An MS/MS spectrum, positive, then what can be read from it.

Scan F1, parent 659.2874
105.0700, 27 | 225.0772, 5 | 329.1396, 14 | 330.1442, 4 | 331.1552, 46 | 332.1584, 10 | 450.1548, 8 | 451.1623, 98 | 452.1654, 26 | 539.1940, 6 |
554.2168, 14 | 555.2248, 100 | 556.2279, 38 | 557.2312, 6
C40H35N8O2+; most likely C40H34N8O2 as [M+H]+. No structure assigned. Likely class: Benzene and substituted derivatives.
Ranked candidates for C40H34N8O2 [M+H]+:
CC(NC(=O)c1ccccc1-c1nc(-c2cccc(-c3n[nH]c(-c4ccccc4C(=O)NC(C)c4ccccc4)n3)c2)n[nH]1)c1ccccc1 44%
not listed 56%
Assigned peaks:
555.2248 C32H27N8O2+
554.2168 C32H26N8O2+•
539.1940 C31H23N8O2+
451.1623 C24H19N8O2+
331.1552 C20H19N4O+
329.1396 C20H17N4O+
225.0772 C12H9N4O+
105.0700 C8H9+
